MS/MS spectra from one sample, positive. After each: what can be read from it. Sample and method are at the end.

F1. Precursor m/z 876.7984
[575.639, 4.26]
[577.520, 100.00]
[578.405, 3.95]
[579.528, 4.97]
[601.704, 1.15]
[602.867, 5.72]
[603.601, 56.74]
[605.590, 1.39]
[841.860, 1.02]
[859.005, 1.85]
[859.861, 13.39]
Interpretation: Ion formula probably C55H106NO6+. Retention 28.9 min.
Peak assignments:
  577.520 = C37H69O4+

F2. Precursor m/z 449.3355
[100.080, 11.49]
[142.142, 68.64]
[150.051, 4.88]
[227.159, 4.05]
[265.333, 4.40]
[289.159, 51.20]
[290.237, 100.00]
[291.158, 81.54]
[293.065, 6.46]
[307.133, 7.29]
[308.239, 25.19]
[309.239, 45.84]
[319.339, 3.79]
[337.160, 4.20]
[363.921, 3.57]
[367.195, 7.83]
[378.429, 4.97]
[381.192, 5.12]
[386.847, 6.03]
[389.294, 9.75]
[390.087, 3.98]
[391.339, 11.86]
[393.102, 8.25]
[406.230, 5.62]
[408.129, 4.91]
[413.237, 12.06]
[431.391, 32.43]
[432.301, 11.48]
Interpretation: Ion formula probably C26H45N2O4+. This scan alone may not settle the call. Retention 30.0 min.

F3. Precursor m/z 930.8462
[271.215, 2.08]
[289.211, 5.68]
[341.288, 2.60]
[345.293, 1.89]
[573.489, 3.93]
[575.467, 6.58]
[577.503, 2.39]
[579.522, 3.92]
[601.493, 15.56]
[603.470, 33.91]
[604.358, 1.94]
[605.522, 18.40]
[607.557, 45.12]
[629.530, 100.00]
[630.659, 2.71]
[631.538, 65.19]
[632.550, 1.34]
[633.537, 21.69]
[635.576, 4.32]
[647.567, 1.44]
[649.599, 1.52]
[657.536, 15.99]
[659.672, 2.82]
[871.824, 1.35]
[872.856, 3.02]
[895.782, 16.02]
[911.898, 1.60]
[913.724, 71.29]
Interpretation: Ion formula probably C59H112NO6+. Some main peaks are unassigned, so the spectrum may be mixed. Retention 28.8 min.

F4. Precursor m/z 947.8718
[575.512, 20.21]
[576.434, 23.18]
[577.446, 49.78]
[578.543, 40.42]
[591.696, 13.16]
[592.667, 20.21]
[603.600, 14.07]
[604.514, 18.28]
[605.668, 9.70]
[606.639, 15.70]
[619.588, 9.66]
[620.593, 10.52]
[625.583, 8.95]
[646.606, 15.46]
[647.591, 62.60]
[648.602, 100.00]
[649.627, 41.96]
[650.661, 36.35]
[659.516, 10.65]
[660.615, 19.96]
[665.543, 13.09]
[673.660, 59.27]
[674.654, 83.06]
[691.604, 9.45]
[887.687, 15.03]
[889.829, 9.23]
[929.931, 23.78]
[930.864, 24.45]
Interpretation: Ion formula probably C59H115N2O6+. This scan alone may not settle the call. Confidence 0.78. Retention 29.3 min.
Peak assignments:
  605.668 = C41H85N2+
  647.591 = C37H79N2O6+
  649.627 = C41H81N2O3+
  660.615 = C39H82NO6+
  673.660 = C44H85N2O2+
  889.829 = C56H109N2O5+

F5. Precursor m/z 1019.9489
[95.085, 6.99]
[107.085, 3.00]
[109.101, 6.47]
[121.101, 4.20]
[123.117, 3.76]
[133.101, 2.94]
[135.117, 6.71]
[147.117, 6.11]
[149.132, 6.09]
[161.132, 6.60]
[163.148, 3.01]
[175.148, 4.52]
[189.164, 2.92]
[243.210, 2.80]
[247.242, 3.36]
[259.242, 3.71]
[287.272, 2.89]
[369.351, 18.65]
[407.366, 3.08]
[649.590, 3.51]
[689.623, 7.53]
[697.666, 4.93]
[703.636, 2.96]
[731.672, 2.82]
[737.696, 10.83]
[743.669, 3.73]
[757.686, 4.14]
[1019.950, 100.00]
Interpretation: Ion C72H123O2+, likely [M+H]+ of C72H122O2; structure open. This scan alone may not settle the call. Confidence 0.71. Retention 29.0 min.
Structure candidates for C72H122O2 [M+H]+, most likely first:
  CC(C)CCCC(C)C1CCC2C3CC=C4CC(CCCCCCCCC=CCCCCCCCC(=O)OC5CCC6(C)C(=CCC7C6CCC6(C)C(C(C)CCCC(C)C)CCC76)C5)CCC4(C)C3CCC12C 25%
  not listed 75%
Peak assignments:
  95.085 = C7H11+
  107.085 = C8H11+
  109.101 = C8H13+
  121.101 = C9H13+
  123.117 = C9H15+
  133.101 = C10H13+
  135.117 = C10H15+
  147.117 = C11H15+
  149.132 = C11H17+
  161.132 = C12H17+
  163.148 = C12H19+
  175.148 = C13H19+
  189.164 = C14H21+
  243.210 = C18H27+
  247.242 = C18H31+
  259.242 = C19H31+
  287.272 = C21H35+
  369.351 = C27H45+
  407.366 = C30H47+
  649.590 = C45H77O2+
  689.623 = C48H81O2+
  697.666 = C51H85+
  703.636 = C49H83O2+
  731.672 = C51H87O2+
  737.696 = C54H89+
  743.669 = C52H87O2+
  757.686 = C53H89O2+
  1019.950 = C72H123O2+ (precursor)

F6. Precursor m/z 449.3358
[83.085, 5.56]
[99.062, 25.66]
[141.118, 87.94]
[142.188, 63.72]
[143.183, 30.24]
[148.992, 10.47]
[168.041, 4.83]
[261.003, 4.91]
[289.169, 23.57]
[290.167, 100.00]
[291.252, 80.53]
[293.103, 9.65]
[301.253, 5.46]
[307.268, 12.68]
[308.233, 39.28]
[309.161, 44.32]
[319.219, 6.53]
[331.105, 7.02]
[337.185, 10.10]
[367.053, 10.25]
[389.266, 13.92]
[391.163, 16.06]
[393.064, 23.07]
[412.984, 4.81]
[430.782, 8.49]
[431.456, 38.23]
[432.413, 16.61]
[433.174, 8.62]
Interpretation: Ion formula probably C26H45N2O4+. This scan alone may not settle the call. Some main peaks are unassigned, so the spectrum may be mixed. Retention 29.4 min.

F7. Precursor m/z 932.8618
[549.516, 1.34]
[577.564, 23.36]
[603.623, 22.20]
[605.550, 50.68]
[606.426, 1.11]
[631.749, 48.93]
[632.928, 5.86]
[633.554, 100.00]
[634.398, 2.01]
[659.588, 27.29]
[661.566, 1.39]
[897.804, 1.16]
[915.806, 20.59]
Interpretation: The ion is C59H114NO6+. Retention 29.1 min.

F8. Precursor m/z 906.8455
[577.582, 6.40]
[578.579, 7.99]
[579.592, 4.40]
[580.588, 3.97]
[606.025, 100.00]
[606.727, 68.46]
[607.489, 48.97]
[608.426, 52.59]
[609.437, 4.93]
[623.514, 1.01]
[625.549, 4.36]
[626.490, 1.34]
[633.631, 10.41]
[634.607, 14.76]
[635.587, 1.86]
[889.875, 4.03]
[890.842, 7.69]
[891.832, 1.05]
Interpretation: Ion formula probably C57H112NO6+. Some main peaks are unassigned, so the spectrum may be mixed. Retention 29.2 min.

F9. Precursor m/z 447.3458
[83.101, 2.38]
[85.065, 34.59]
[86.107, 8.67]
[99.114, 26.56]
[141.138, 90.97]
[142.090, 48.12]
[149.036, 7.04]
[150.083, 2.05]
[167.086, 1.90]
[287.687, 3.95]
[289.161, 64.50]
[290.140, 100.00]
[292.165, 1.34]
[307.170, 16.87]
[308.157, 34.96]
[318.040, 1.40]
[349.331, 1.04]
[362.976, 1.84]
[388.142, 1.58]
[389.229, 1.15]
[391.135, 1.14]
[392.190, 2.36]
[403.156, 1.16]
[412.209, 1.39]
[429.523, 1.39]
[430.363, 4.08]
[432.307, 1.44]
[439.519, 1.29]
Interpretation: Ion formula probably C28H47O4+. Some main peaks are unassigned, so the spectrum may be mixed. Retention 29.8 min.

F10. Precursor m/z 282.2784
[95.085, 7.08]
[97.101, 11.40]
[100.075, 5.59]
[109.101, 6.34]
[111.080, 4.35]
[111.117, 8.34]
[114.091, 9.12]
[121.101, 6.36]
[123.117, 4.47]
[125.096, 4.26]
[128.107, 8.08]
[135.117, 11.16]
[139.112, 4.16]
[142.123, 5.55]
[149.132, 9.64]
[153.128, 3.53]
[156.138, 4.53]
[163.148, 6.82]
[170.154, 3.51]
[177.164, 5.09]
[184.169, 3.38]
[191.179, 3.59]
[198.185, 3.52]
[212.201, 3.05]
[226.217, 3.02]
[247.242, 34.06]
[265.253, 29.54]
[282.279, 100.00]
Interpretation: A weak lead: FA 18:1 amide, C18H35NO, [M+H]+. Confidence 0.61. Retention 30.4 min.
Peak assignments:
  95.085 = C7H11+
  97.101 = C7H13+
  100.075 = C5H10NO+
  109.101 = C8H13+
  111.080 = C7H11O+
  111.117 = C8H15+
  114.091 = C6H12NO+
  121.101 = C9H13+
  123.117 = C9H15+
  125.096 = C8H13O+
  128.107 = C7H14NO+
  135.117 = C10H15+
  139.112 = C9H15O+
  142.123 = C8H16NO+
  149.132 = C11H17+
  153.128 = C10H17O+
  156.138 = C9H18NO+
  170.154 = C10H20NO+
  184.169 = C11H22NO+
  198.185 = C12H24NO+
  212.201 = C13H26NO+
  226.217 = C14H28NO+
  247.242 = C18H31+
  265.253 = C18H33O+
  282.279 = C18H36NO+ (precursor)

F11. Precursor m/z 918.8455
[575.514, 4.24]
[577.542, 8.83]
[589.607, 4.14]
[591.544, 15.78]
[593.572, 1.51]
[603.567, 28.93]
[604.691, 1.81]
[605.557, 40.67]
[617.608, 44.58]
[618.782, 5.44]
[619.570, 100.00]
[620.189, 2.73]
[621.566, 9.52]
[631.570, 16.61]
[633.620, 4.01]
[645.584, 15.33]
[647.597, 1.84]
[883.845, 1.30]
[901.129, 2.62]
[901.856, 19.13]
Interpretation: The ion is C58H112NO6+. This scan alone may not settle the call. Retention 28.9 min.

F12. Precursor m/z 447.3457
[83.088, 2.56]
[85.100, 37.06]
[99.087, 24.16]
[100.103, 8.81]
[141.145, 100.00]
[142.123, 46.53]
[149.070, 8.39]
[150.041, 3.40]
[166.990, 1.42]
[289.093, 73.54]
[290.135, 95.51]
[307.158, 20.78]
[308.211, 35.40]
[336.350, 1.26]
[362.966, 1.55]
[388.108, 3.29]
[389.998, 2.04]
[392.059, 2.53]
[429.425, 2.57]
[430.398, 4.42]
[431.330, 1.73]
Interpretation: Ion formula probably C28H47O4+. This scan alone may not settle the call. Some main peaks are unassigned, so the spectrum may be mixed. Retention 30.9 min.

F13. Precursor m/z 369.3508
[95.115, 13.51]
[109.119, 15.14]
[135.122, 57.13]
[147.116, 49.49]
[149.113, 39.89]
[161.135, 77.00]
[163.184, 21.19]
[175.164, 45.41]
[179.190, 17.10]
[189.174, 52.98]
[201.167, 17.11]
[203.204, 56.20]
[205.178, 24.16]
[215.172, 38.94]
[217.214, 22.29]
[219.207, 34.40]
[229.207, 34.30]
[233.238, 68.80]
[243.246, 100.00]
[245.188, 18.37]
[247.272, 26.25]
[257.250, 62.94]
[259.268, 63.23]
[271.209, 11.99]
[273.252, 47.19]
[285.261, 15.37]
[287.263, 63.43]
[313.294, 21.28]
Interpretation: Ion formula probably C27H45+. This scan alone may not settle the call. Some main peaks are unassigned, so the spectrum may be mixed. Retention 30.1 min.

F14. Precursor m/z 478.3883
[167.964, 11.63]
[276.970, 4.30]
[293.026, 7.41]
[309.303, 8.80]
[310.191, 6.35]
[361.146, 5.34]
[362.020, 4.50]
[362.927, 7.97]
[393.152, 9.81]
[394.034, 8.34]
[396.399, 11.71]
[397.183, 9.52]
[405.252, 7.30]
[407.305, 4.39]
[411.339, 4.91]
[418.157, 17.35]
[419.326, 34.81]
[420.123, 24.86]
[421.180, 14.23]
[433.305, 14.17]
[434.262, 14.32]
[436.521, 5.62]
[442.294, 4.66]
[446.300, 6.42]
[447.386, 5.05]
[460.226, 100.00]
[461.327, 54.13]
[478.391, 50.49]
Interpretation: Ion formula probably C29H52NO4+. This scan alone may not settle the call. Some main peaks are unassigned, so the spectrum may be mixed. Retention 30.5 min.

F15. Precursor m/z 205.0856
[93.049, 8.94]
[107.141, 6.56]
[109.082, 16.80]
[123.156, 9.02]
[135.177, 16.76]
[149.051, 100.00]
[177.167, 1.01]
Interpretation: The ion is C12H13O3+. This scan alone may not settle the call. Some main peaks are unassigned, so the spectrum may be mixed. Retention 29.0 min.

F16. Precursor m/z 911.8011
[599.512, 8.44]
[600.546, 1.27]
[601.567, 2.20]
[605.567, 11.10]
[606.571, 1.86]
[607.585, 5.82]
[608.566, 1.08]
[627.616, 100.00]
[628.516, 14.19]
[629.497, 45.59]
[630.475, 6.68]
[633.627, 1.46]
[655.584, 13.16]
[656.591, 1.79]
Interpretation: The ion is C57H108NaO6+. This scan alone may not settle the call. Some main peaks are unassigned, so the spectrum may be mixed. Retention 29.2 min.

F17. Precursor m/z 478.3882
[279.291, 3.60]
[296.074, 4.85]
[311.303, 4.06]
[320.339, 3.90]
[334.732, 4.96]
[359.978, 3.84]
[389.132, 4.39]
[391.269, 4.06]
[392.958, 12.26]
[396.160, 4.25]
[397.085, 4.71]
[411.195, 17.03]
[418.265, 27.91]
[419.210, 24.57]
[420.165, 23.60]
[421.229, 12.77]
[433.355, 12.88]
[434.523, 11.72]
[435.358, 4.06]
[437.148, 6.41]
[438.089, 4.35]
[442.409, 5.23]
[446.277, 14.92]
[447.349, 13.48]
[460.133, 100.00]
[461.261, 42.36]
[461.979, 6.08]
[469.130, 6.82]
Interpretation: Ion formula probably C29H52NO4+. Some main peaks are unassigned, so the spectrum may be mixed. Retention 30.9 min.

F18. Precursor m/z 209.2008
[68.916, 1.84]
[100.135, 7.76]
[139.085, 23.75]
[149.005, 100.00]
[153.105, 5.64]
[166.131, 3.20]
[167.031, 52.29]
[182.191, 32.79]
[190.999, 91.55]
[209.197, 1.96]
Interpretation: The ion is C13H25N2+. This scan alone may not settle the call. Some main peaks are unassigned, so the spectrum may be mixed. Retention 30.1 min.

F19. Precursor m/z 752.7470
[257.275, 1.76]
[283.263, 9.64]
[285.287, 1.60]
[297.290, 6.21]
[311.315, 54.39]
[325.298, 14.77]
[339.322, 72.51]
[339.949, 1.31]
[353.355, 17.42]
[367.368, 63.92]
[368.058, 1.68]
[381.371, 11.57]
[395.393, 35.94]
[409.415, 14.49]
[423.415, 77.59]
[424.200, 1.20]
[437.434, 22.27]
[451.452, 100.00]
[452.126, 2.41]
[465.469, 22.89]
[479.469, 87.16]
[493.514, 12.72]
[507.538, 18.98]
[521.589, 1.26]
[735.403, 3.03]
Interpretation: Ion formula probably C48H98NO4+. Some main peaks are unassigned, so the spectrum may be mixed. Retention 28.9 min.

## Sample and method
Organism or sample type: Homo sapiens
Preparation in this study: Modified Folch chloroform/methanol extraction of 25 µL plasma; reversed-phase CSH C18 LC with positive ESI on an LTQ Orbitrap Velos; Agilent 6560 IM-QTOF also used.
This injection: extract: modified Folch chloroform/methanol; material: plasma; method: LC-MS positive mode, Orbitrap Velos, CSH column
Project: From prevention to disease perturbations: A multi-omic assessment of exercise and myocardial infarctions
